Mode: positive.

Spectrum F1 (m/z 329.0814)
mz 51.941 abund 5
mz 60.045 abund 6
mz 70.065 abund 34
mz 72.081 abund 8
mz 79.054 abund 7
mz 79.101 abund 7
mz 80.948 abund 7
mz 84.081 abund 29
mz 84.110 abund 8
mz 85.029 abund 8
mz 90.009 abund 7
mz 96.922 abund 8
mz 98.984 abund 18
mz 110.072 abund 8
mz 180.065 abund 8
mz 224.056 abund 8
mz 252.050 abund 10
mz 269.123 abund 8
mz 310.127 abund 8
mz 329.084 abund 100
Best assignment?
Fragments with one fitting formula: 85.029 C4H5O2+, 84.081 C5H10N+, 79.054 C6H7+, 72.081 C4H10N+, 70.065 C4H8N+, 60.045 C2H6NO+. Commonly read as 84.081 (lysine or pipecolate immonium), 70.065 (proline immonium), though other structures fit. No formula scored well. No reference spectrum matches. Retention 63 s.

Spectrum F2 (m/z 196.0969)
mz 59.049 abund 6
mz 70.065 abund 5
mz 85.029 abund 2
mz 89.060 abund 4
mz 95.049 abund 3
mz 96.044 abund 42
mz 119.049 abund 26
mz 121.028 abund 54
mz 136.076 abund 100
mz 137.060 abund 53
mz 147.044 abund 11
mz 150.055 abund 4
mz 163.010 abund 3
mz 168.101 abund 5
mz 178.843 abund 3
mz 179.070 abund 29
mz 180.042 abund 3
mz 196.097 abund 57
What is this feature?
Likely Tyrosine methyl ester, COC(=O)C(N)Cc1ccc(O)cc1 (C10H13NO3, [M+H]+). Class: Carboxylic acids and derivatives. Retention 135 s.
Possible structures for C10H13NO3 [M+H]+ (probability): Tyrosine methyl ester, COC(=O)C(N)Cc1ccc(O)cc1: 0.84; none of these: 0.16
Fragment ions: 59.049 C3H7O+; 70.065 C4H8N+; 96.044 C5H6NO+; 119.049 C8H7O+; 121.028 C7H5O2+; 136.076 C8H10NO+ tyrosine immonium; 137.060 C8H9O2+; 147.044 C9H7O2+; 168.101 C9H14NO2+; 179.070 C10H11O3+; 196.097 precursor

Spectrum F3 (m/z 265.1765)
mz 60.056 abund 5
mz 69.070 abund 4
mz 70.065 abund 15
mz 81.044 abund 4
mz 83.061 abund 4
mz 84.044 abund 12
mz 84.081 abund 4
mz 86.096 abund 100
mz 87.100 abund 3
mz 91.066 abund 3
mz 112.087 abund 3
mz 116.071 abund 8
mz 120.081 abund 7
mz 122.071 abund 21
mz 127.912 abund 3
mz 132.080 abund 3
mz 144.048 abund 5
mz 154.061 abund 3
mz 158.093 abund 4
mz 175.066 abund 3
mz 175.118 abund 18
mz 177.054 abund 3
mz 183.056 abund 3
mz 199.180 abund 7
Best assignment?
Tentative composition C11H25N2O5+. This ion alone may not settle the call. Retention 191 s.
Fragment ions: 69.070 C5H9+; 70.065 C4H8N+; 84.044 C4H6NO+; 86.096 C5H12N+; 116.071 C5H10NO2+; 120.081 C8H10N+

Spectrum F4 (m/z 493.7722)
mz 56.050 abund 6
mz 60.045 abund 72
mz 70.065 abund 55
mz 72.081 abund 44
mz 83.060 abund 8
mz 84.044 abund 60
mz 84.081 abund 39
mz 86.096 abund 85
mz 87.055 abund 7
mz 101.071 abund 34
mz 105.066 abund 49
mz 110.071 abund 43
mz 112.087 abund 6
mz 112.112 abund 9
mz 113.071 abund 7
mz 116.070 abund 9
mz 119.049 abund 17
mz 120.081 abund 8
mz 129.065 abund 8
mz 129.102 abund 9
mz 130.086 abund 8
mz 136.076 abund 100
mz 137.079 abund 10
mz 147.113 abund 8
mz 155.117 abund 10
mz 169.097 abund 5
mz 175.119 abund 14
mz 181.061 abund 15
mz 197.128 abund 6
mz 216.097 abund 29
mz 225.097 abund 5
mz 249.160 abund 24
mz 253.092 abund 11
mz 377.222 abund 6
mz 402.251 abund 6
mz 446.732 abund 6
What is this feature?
Fragments with one fitting formula: 169.097 C8H13N2O2+, 147.113 C6H15N2O2+, 136.076 C8H10NO+, 130.086 C6H12NO2+, 129.102 C6H13N2O+, 129.065 C5H9N2O2+, 120.081 C8H10N+, 116.070 C5H10NO2+, 113.071 C5H9N2O+, 112.112 C7H14N+, 112.087 C5H10N3+, 110.071 C5H8N3+, 105.066 C3H9N2O2+, 101.071 C4H9N2O+, 87.055 C3H7N2O+, 86.096 C5H12N+, 84.081 C5H10N+, 84.044 C4H6NO+, 83.060 C4H7N2+, 72.081 C4H10N+, 70.065 C4H8N+, 60.045 C2H6NO+, 56.050 C3H6N+. Commonly read as 136.076 (tyrosine immonium), 110.071 (histidine immonium), 86.096 (leucine or isoleucine immonium), though other structures fit. No formula scored well. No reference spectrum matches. Retention 210 s.

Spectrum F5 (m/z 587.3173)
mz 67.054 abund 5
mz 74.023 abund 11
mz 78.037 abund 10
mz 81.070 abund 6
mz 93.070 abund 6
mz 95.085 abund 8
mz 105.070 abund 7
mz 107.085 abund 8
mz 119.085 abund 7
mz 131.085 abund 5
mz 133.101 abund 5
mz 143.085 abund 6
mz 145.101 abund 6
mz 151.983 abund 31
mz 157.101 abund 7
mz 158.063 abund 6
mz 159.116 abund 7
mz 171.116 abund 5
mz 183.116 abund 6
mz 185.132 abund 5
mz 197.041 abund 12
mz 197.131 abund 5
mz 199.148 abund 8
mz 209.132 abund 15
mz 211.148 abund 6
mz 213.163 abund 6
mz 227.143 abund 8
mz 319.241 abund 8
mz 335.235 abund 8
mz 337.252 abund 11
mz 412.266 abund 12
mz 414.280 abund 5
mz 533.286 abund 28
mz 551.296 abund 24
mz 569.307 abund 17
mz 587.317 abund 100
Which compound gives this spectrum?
Tentative composition C31H48NaO9+. This scan alone may not settle the call. Retention 310 s.
Fragment ions: 67.054 C5H7+; 81.070 C6H9+; 93.070 C7H9+; 95.085 C7H11+; 105.070 C8H9+; 107.085 C8H11+; 119.085 C9H11+; 131.085 C10H11+; 133.101 C10H13+; 143.085 C11H11+; 145.101 C11H13+; 157.101 C12H13+; 159.116 C12H15+; 171.116 C13H15+; 183.116 C14H15+; 185.132 C14H17+; 197.041 C7H10NaO5+; 197.131 C15H17+; 199.148 C15H19+; 209.132 C16H17+; 211.148 C16H19+; 213.163 C16H21+; 227.143 C16H19O+; 319.241 C24H31+; 337.252 C24H33O+; 569.307 C31H46NaO8+; 587.317 precursor

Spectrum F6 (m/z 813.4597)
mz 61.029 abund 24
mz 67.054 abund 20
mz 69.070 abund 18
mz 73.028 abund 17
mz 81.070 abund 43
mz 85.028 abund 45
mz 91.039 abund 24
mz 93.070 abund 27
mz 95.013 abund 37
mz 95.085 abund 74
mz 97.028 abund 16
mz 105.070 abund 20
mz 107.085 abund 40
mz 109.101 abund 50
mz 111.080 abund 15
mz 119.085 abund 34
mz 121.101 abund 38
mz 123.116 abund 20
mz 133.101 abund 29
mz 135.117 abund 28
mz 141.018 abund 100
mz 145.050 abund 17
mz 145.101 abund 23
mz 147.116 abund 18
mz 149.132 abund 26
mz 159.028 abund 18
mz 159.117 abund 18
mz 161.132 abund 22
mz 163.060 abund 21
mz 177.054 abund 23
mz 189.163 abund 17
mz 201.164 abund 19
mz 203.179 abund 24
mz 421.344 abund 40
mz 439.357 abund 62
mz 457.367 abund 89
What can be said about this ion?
Tentatively Kudzusaponin SA1, CC1(C)CC2C3=CCC4C5(C)CCC(OC6OC(C(=O)O)C(O)C(O)C6OC6OC(CO)C(O)C(O)C6O)C(C)(CO)C5CCC4(C)C3(C)CCC2(C)C(O)C1O or a related isomer (C42H68O15, [M+H]+). Retention 316 s.
Fragment ions: 61.029 C2H5O2+; 67.054 C5H7+; 69.070 C5H9+; 73.028 C3H5O2+; 81.070 C6H9+; 85.028 C4H5O2+; 91.039 C3H7O3+; 93.070 C7H9+; 95.013 C5H3O2+; 95.085 C7H11+; 97.028 C5H5O2+; 105.070 C8H9+; 107.085 C8H11+; 109.101 C8H13+; 111.080 C7H11O+; 119.085 C9H11+; 121.101 C9H13+; 123.116 C9H15+; 133.101 C10H13+; 135.117 C10H15+; 141.018 C6H5O4+; 145.050 C6H9O4+; 145.101 C11H13+; 147.116 C11H15+; 149.132 C11H17+; 159.028 C6H7O5+; 159.117 C12H15+; 161.132 C12H17+; 163.060 C6H11O5+; 177.054 C10H9O3+; 189.163 C14H21+; 201.164 C15H21+; 203.179 C15H23+; 439.357 C30H47O2+; 457.367 C30H49O3+

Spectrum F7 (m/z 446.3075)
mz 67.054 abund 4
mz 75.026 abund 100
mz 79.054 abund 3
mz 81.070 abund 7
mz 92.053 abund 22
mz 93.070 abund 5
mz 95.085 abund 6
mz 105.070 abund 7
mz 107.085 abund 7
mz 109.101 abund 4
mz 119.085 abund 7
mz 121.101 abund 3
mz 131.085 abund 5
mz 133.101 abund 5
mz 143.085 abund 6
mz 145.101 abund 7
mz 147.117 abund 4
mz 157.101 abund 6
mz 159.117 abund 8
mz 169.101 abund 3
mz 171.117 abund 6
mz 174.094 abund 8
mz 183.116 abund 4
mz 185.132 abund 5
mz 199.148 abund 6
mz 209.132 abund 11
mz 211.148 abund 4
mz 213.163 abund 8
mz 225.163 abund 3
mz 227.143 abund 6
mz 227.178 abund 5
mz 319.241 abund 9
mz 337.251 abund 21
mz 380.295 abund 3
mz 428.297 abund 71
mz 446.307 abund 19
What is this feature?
Tentative composition C27H44NO2S+. Retention 356 s.
Fragment ions: 75.026 C3H7S+; 81.070 C6H9+; 92.053 C3H10NS+; 93.070 C7H9+; 95.085 C7H11+; 105.070 C8H9+; 107.085 C8H11+; 109.101 C8H13+; 119.085 C9H11+; 131.085 C10H11+; 133.101 C10H13+; 143.085 C11H11+; 145.101 C11H13+; 147.117 C11H15+; 157.101 C12H13+; 159.117 C12H15+; 171.117 C13H15+; 174.094 C8H16NOS+; 183.116 C14H15+; 185.132 C14H17+; 199.148 C15H19+; 209.132 C16H17+; 213.163 C16H21+; 227.143 C16H19O+; 227.178 C17H23+; 319.241 C24H31+; 337.251 C24H33O+; 428.297 C27H42NOS+; 446.307 precursor

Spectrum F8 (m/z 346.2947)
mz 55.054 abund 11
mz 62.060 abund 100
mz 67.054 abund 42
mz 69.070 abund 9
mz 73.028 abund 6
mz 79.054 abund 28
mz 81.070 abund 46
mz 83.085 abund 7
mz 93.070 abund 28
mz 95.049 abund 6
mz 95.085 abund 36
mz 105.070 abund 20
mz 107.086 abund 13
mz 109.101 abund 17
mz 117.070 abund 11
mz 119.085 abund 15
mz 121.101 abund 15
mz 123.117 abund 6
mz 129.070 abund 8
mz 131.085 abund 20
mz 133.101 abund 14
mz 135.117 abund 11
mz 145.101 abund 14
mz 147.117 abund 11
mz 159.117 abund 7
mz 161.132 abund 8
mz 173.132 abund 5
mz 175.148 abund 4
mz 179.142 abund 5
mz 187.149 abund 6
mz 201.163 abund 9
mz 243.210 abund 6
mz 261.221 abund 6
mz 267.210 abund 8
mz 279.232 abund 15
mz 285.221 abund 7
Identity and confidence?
Ion C19H40NO4+, likely [M+H]+ of C19H39NO4; structure open. Retention 437 s.
Fragment ions: 55.054 C4H7+; 62.060 C2H8NO+; 67.054 C5H7+; 69.070 C5H9+; 73.028 C3H5O2+; 79.054 C6H7+; 81.070 C6H9+; 83.085 C6H11+; 93.070 C7H9+; 95.049 C6H7O+; 95.085 C7H11+; 105.070 C8H9+; 107.086 C8H11+; 109.101 C8H13+; 117.070 C9H9+; 119.085 C9H11+; 121.101 C9H13+; 123.117 C9H15+; 129.070 C10H9+; 131.085 C10H11+; 133.101 C10H13+; 135.117 C10H15+; 145.101 C11H13+; 147.117 C11H15+; 159.117 C12H15+; 161.132 C12H17+; 173.132 C13H17+; 175.148 C13H19+; 179.142 C12H19O+; 187.149 C14H19+; 243.210 C18H27+; 261.221 C18H29O+; 279.232 C18H31O2+

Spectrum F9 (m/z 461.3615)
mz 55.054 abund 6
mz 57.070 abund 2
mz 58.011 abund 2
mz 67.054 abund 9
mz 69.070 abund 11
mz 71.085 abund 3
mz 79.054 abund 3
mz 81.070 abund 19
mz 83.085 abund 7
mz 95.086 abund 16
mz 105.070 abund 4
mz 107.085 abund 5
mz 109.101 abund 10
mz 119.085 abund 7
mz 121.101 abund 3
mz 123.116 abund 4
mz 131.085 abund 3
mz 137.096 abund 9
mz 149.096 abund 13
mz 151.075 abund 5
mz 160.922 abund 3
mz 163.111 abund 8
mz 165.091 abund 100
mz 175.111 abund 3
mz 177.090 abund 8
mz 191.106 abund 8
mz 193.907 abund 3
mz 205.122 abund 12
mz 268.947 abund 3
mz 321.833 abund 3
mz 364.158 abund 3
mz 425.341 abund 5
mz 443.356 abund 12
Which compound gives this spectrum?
Tentatively 13'-carboxy-alpha-tocopherol, Cc1c(C)c2c(c(C)c1O)CCC(C)(CCCC(C)CCCC(C)CCCC(C)C(=O)O)O2 or a related isomer (C29H48O4, [M+H]+). Retention 461 s.
Possible structures for C29H48O4 [M+H]+ (probability): 13'-carboxy-alpha-tocopherol, Cc1c(C)c2c(c(C)c1O)CCC(C)(CCCC(C)CCCC(C)CCCC(C)C(=O)O)O2: 0.54; none of these: 0.46
Fragment ions: 55.054 C4H7+; 67.054 C5H7+; 69.070 C5H9+; 81.070 C6H9+; 83.085 C6H11+; 95.086 C7H11+; 107.085 C8H11+; 109.101 C8H13+; 119.085 C9H11+; 123.116 C9H15+; 137.096 C9H13O+; 149.096 C10H13O+; 151.075 C9H11O2+; 163.111 C11H15O+; 165.091 C10H13O2+; 177.090 C11H13O2+; 191.106 C12H15O2+; 205.122 C13H17O2+; 425.341 C29H45O2+

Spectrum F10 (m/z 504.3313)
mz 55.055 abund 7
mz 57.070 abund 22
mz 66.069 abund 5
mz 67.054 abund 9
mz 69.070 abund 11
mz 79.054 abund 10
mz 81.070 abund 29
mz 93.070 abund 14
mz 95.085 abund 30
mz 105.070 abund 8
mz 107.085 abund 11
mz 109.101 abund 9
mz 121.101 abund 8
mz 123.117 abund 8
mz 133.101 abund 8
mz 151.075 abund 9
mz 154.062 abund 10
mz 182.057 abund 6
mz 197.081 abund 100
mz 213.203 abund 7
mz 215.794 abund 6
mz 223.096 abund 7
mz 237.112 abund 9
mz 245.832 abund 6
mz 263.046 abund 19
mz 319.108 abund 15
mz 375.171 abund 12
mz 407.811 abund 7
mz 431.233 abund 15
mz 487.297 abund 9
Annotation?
Ion C29H46NO6+, likely [M+NH4]+ of C29H42O6; structure open. Retention 487 s.
Fragment ions: 55.055 C4H7+; 57.070 C4H9+; 67.054 C5H7+; 69.070 C5H9+; 79.054 C6H7+; 81.070 C6H9+; 93.070 C7H9+; 95.085 C7H11+; 105.070 C8H9+; 107.085 C8H11+; 109.101 C8H13+; 121.101 C9H13+; 123.117 C9H15+; 133.101 C10H13+; 151.075 C9H11O2+; 197.081 C10H13O4+; 223.096 C12H15O4+; 237.112 C13H17O4+

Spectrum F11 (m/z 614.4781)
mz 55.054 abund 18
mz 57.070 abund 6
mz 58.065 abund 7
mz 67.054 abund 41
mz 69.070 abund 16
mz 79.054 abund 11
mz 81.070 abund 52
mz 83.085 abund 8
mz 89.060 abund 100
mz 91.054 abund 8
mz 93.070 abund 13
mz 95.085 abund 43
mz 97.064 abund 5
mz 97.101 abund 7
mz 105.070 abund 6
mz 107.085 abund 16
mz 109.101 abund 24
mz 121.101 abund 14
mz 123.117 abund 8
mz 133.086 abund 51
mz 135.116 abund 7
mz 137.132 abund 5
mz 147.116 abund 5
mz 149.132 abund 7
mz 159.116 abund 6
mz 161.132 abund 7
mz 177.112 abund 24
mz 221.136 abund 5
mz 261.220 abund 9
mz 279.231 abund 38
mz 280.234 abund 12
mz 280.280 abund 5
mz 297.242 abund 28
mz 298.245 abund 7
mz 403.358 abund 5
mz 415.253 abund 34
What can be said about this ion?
Fragments with one fitting formula: 161.132 C12H17+, 159.116 C12H15+, 149.132 C11H17+, 137.132 C10H17+, 135.116 C10H15+, 133.086 C6H13O3+, 123.117 C9H15+, 121.101 C9H13+, 109.101 C8H13+, 107.085 C8H11+, 105.070 C8H9+, 97.101 C7H13+, 97.064 C6H9O+, 95.085 C7H11+, 93.070 C7H9+, 91.054 C7H7+, 89.060 C4H9O2+, 83.085 C6H11+, 81.070 C6H9+, 79.054 C6H7+, 69.070 C5H9+, 67.054 C5H7+, 58.065 C3H8N+, 57.070 C4H9+, 55.054 C4H7+. Commonly read as 133.086 (polyethylene glycol unit), 89.060 (polyethylene glycol unit), though other structures fit. No formula scored well. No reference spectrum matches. Retention 491 s.

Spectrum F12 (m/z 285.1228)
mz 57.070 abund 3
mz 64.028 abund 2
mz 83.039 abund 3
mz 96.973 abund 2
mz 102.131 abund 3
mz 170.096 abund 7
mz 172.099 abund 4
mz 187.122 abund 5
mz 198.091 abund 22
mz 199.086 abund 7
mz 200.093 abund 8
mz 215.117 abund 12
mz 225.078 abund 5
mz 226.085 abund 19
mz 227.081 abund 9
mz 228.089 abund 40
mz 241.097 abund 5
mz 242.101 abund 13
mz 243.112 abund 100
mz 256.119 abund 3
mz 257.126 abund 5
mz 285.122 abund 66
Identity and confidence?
Ion C16H17N2O3+, likely [M+H]+ of C16H16N2O3; structure open. Retention 537 s.
Fragment ions: 170.096 C12H12N+; 187.122 C12H15N2+; 198.091 C13H12NO+; 199.086 C12H11N2O+; 215.117 C13H15N2O+; 226.085 C14H12NO2+; 227.081 C13H11N2O2+; 228.089 C13H12N2O2+•; 241.097 C14H13N2O2+; 243.112 C14H15N2O2+; 285.122 precursor

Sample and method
Organism: Mus musculus
Mass spectrometer: Q Exactive
Preparation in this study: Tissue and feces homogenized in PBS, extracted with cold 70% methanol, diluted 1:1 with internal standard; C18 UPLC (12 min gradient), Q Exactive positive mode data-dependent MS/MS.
Material: feces
Extract: 70% methanol
Genotype: Baat knockout
Dataset: BAAT knockout mouse metabolome
MassIVE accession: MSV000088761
